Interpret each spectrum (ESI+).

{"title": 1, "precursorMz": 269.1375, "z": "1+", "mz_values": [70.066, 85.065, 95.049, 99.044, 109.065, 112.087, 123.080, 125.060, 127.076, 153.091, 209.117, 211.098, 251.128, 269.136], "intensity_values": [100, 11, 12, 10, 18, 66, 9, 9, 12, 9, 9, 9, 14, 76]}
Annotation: Mass differences fit H2O to 251.128. By mass alone: 127.076 C7H11O2+, 125.060 C7H9O2+, 123.080 C8H11O+, 112.087 C5H10N3+, 109.065 C7H9O+, 99.044 C5H7O2+, 95.049 C6H7O+, 85.065 C5H9O+, 70.066 C4H8N+. No formula scored well. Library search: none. RT 2.5 min.

{"title": 2, "precursorMz": 213.1122, "z": "1+", "mz_values": [79.055, 95.049, 99.044, 103.055, 107.049, 135.081, 161.065, 163.076, 167.071, 168.074, 177.091, 180.079, 195.102, 213.110], "intensity_values": [3, 3, 5, 3, 41, 14, 3, 31, 100, 6, 3, 3, 21, 5], "assignment": ["", "", "C5H7O2+", "", "C7H7O+", "C9H11O+ loss of C2H6O3", "", "C10H11O2+ loss of CH6O2", "C9H11O3+ loss of C2H6O", "", "", "", "C11H15O3+ loss of H2O", "precursor"]}
Annotation: [M+H]+ of C11H16O4; best candidate, uncertain: 4-(3-hydroxypropyl)-2,6-dimethoxyphenol, COc1cc(CCCO)cc(OC)c1O. Likely class: Phenols. RT 2.5 min.
Ranked candidates for C11H16O4 [M+H]+: 4-(3-hydroxypropyl)-2,6-dimethoxyphenol, COc1cc(CCCO)cc(OC)c1O (68%); something else (32%)

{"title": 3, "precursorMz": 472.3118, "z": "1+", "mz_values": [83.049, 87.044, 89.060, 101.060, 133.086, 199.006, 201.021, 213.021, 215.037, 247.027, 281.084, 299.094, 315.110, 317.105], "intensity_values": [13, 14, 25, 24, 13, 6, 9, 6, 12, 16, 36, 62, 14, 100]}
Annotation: By mass alone: 133.086 C6H13O3+, 101.060 C5H9O2+, 89.060 C4H9O2+, 87.044 C4H7O2+, 83.049 C5H7O+. No formula scored well. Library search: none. RT 2.7 min.

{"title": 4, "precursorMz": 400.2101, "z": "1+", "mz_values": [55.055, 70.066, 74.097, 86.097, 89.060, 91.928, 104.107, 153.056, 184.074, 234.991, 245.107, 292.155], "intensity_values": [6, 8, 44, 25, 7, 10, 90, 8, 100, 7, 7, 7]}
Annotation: By mass alone: 104.107 C5H14NO+, 89.060 C4H9O2+, 86.097 C5H12N+, 74.097 C4H12N+, 70.066 C4H8N+, 55.055 C4H7+. Tentative formulas, best first: C23H30NO5+ (79% of fragment height). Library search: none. RT 2.3 min.

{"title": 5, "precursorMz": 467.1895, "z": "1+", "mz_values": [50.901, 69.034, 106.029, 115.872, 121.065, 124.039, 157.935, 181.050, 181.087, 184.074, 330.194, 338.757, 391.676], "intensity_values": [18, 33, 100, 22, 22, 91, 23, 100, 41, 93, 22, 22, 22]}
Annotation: By mass alone: 124.039 C6H6NO2+, 121.065 C8H9O+, 69.034 C4H5O+. Tentative formulas, best first: C22H28N4NaO6+ (72% of fragment height). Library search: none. RT 2.6 min.

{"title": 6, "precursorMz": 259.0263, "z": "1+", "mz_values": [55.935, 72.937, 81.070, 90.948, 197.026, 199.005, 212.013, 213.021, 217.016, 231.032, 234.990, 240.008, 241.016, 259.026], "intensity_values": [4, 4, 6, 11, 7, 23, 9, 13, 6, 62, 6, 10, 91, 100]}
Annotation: Mass differences fit H2O to 241.016, CO to 231.032, CH2O2 to 213.021, C2H4O2 to 199.005. By mass alone: 81.070 C6H9+. No formula scored well. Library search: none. RT 2.4 min.

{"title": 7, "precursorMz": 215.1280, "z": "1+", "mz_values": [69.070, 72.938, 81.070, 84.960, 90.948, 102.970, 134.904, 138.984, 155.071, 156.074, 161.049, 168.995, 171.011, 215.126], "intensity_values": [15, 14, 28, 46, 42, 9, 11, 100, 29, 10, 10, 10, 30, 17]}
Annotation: Mass differences fit C6H10O4 to 69.070. By mass alone: 155.071 C8H11O3+, 81.070 C6H9+, 69.070 C5H9+. No formula scored well. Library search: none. RT 1.9 min.

{"title": 8, "precursorMz": 303.1221, "z": "1+", "mz_values": [97.028, 175.076, 187.076, 197.096, 205.086, 207.102, 219.102, 225.091, 243.102, 257.116, 271.097, 275.128, 285.111, 303.122], "intensity_values": [67, 19, 41, 26, 54, 21, 55, 31, 35, 21, 22, 20, 23, 100], "assignment": ["C5H5O2+", "C11H11O2+", "C12H11O2+", "C14H13O+", "C12H13O3+ loss of C5H6O2", "C12H15O3+ loss of C5H4O2", "C13H15O3+ loss of C4H4O2", "C15H13O2+ loss of C2H6O3", "C15H15O3+ loss of C2H4O2", "C16H17O3+ loss of CH2O2", "C16H15O4+ loss of CH4O", "C16H19O4+ loss of CO", "", "precursor"]}
Annotation: Tentative composition C17H19O5+. This scan alone may not settle the call. RT 2.8 min.

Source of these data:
Instrument: Q Exactive
Study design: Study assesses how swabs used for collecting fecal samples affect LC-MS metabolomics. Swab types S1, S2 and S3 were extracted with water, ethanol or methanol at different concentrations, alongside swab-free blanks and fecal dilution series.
Method: C18 RP-UHPLC Q Exactive positive
Run type: blank
Title: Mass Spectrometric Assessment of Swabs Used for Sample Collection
Tags: Swab, metabolomics, GNPS, feces
